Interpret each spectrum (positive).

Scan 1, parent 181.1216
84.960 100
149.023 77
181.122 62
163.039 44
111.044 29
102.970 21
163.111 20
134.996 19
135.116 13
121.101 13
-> Ion C11H17O2+, likely [M+H]+ of C11H16O2; structure open. Much of the strong signal is not assigned to this ion. Eluted at 1004 s.

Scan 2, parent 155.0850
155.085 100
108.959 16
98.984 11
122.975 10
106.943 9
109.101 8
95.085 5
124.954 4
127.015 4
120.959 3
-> Formula: undetermined. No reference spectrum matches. Eluted at 1005 s.

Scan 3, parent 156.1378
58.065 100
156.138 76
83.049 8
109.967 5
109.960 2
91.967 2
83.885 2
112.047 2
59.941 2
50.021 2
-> Likely Triacetonamine, CC1(C)CC(=O)CC(C)(C)N1 or a close isomer (C9H17NO, [M+H]+). Eluted at 950 s.
Peak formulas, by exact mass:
- 58.065 = C3H8N+
- 83.049 = C5H7O+
- 156.138 = C9H18NO+ (precursor)
Possible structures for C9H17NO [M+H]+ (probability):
- 46% Triacetonamine, CC1(C)CC(=O)CC(C)(C)N1
- 54% none of these

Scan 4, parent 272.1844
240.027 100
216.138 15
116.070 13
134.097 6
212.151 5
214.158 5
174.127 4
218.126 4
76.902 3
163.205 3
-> By mass alone: 116.070 C5H10NO2+. Formula: undetermined. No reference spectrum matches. Eluted at 949 s.

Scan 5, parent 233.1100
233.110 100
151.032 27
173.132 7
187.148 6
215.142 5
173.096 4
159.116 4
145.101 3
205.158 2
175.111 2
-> Tentatively N-Cyclohexyl-1,3-benzothiazol-2-amine, c1ccc2sc(NC3CCCCC3)nc2c1 or a related isomer (C13H16N2S, [M+H]+). This scan alone may not settle the call. Eluted at 998 s.
Peak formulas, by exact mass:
- 145.101 = C11H13+
- 151.032 = C7H7N2S+
- 159.116 = C12H15+
- 173.132 = C13H17+
- 233.110 = C13H17N2S+ (precursor)

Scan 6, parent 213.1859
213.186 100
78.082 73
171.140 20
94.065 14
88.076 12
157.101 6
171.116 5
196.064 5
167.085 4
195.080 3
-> Losses from the precursor: C3H6 to 171.140. Formula: undetermined. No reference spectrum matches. Eluted at 994 s.

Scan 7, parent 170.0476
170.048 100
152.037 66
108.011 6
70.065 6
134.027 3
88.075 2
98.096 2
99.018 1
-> [M+H]+ of C4H11NO4S; best candidate, uncertain: 2-(2-hydroxyethylamino)ethanesulfonic acid, O=S(=O)(O)CCNCCO. Class: Organic sulfonic acids and derivatives. Eluted at 962 s.
Peak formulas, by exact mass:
- 70.065 = C4H8N+
- 108.011 = C2H6NO2S+
- 134.027 = C4H8NO2S+
- 152.037 = C4H10NO3S+
- 170.048 = C4H12NO4S+ (precursor)
Possible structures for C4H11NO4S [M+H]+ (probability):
- 58% 2-(2-hydroxyethylamino)ethanesulfonic acid, O=S(=O)(O)CCNCCO
- 42% none of these

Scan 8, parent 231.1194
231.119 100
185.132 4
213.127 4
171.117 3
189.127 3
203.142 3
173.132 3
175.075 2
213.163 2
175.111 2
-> By mass alone: 173.132 C13H17+, 171.117 C13H15+. Formula: undetermined. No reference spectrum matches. Eluted at 1002 s.

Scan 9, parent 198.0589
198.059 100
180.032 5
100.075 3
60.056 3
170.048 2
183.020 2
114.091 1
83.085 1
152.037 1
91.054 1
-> Tentative composition C6H13FNO3S+. Eluted at 942 s.

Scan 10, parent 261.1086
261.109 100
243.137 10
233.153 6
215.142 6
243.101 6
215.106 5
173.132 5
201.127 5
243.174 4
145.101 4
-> Tentative composition C13H18NaO4+. This scan alone may not settle the call. Eluted at 979 s.

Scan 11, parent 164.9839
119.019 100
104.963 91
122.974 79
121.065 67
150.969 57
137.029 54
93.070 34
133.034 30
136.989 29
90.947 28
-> Losses from the precursor: CO to 136.989, C2H2O to 122.974, C2H4O2 to 104.963. Formula: undetermined. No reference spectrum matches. Eluted at 970 s.

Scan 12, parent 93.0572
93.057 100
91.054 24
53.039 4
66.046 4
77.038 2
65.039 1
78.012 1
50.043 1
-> Losses from the precursor: HCN to 66.046. By mass alone: 77.038 C6H5+, 65.039 C5H5+, 53.039 C4H5+. Formula: undetermined. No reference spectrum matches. Eluted at 948 s.

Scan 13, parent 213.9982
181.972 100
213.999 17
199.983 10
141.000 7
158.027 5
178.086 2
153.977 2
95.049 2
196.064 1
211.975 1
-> Ion C8H8NO2S2+, likely [M+H]+ of C8H7NO2S2; structure open. Eluted at 942 s.
Peak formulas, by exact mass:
- 141.000 = C6H5O2S+
- 181.972 = C7H4NOS2+
- 199.983 = C7H6NO2S2+
- 213.999 = C8H8NO2S2+ (precursor)

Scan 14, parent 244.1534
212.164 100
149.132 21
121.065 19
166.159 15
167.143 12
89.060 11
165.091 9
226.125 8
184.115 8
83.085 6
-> Tentative composition C12H22NO4+. This ion alone may not settle the call. Eluted at 973 s.

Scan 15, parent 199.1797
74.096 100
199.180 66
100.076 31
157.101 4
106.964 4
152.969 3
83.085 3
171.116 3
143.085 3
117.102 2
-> Tentatively 3-cyclohexyl-1,1-diethylurea, CCN(CC)C(=O)NC1CCCCC1 or a related isomer (C11H22N2O, [M+H]+). Class: Organic carbonic acids and derivatives. Eluted at 973 s.
Peak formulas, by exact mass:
- 74.096 = C4H12N+
- 100.076 = C5H10NO+
- 199.180 = C11H23N2O+ (precursor)
Possible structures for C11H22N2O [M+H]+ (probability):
- 27% 3-cyclohexyl-1,1-diethylurea, CCN(CC)C(=O)NC1CCCCC1
- 73% none of these

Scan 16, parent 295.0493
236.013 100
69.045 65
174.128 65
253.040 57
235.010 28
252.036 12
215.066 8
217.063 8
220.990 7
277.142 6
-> Losses from the precursor: C2H2O to 253.040. By mass alone: 69.045 C3H5N2+. Formula: undetermined. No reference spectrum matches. Eluted at 939 s.

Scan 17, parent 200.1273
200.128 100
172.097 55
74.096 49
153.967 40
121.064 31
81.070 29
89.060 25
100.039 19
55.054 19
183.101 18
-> Tentative composition C10H18NO3+. Eluted at 957 s.
Peak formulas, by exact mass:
- 55.054 = C4H7+
- 81.070 = C6H9+
- 89.060 = C4H9O2+
- 121.064 = C8H9O+
- 172.097 = C8H14NO3+
- 183.101 = C10H15O3+
- 200.128 = C10H18NO3+ (precursor)

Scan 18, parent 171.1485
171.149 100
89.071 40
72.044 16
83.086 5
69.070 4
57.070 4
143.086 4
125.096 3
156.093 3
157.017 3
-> Tentatively 3-Cyclohexyl-1,1-dimethylurea, CN(C)C(=O)NC1CCCCC1 or a related isomer (C9H18N2O, [M+H]+). Eluted at 964 s.
Peak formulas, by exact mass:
- 57.070 = C4H9+
- 69.070 = C5H9+
- 72.044 = C3H6NO+
- 83.086 = C6H11+
- 89.071 = C3H9N2O+
- 125.096 = C8H13O+
- 171.149 = C9H19N2O+ (precursor)
Possible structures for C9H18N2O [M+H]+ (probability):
- 36% 3-Cyclohexyl-1,1-dimethylurea, CN(C)C(=O)NC1CCCCC1
- 64% none of these

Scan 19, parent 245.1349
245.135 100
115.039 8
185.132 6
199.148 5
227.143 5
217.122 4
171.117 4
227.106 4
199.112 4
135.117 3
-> By mass alone: 171.117 C13H15+, 135.117 C10H15+. Formula: undetermined. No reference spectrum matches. Eluted at 1009 s.

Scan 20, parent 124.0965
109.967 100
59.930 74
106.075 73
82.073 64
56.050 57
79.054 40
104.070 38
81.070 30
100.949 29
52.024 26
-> Formula: undetermined. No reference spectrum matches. Eluted at 951 s.

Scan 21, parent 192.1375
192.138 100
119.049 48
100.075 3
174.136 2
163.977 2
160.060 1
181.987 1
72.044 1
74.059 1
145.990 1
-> The ion is C12H18NO+. Class: Benzene and substituted derivatives. This scan alone may not settle the call. Eluted at 993 s.
Peak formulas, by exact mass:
- 100.075 = C5H10NO+
- 119.049 = C8H7O+
- 192.138 = C12H18NO+ (precursor)

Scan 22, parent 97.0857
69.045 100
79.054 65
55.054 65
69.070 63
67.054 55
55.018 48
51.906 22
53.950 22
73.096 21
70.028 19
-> Formula: undetermined. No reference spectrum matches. Eluted at 987 s.

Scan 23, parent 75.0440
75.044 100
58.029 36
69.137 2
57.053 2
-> Ion C3H7O2+, likely [M+H]+ of C3H6O2; structure open. Eluted at 1003 s.

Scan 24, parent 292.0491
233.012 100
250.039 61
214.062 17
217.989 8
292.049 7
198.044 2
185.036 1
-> Ion C12H16Cl2NO3+, likely [M+H]+ of C12H15Cl2NO3; structure open. Eluted at 939 s.
Peak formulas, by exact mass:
- 214.062 = C10H13ClNO2+
- 233.012 = C10H11Cl2O2+
- 250.039 = C10H14Cl2NO2+
- 292.049 = C12H16Cl2NO3+ (precursor)

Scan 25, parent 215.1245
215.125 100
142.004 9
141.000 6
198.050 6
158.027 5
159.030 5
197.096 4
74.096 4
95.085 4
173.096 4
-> Formula: undetermined. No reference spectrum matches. Eluted at 968 s.

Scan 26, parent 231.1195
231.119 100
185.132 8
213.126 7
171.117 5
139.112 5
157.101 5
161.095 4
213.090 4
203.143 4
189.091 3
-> By mass alone: 171.117 C13H15+, 157.101 C12H13+. Formula: undetermined. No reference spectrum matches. Eluted at 955 s.

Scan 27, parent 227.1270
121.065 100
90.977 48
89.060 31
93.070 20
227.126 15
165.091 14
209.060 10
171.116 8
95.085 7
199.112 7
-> [M+H]+ of C12H18O4; best candidate, uncertain: 2-[2-(2-phenoxyethoxy)ethoxy]ethanol, OCCOCCOCCOc1ccccc1. Eluted at 950 s.
Peak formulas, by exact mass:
- 89.060 = C4H9O2+
- 93.070 = C7H9+
- 95.085 = C7H11+
- 121.065 = C8H9O+
- 165.091 = C10H13O2+
- 227.126 = C12H19O4+ (precursor)
Possible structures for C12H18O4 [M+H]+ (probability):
- 57% 2-[2-(2-phenoxyethoxy)ethoxy]ethanol, OCCOCCOCCOc1ccccc1
- 5% 2-[1-(2-phenoxyethoxy)ethoxy]ethanol, CC(OCCO)OCCOc1ccccc1
- 38% none of these

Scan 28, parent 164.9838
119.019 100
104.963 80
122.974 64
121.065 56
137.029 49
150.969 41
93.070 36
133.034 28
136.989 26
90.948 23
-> Losses from the precursor: CO to 136.989, C2H2O to 122.974, C2H4O2 to 104.963. Formula: undetermined. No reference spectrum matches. Eluted at 994 s.

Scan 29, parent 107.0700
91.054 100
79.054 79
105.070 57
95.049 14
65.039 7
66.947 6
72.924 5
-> Tentative composition C4H11O3+. The call may need more than this one scan. Eluted at 1000 s.

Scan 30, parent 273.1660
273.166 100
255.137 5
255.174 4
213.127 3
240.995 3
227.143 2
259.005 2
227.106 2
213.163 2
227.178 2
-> Formula: undetermined. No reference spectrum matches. Eluted at 962 s.

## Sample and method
Acquired on: Q Exactive HF
Sample metadata: setting: river, Luxembourg monitoring; extract: solid-phase extraction (HLB disk), acetonitrile/water 10:90; material: river surface water; method: LC-HRMS Q Exactive HF, positive mode
Data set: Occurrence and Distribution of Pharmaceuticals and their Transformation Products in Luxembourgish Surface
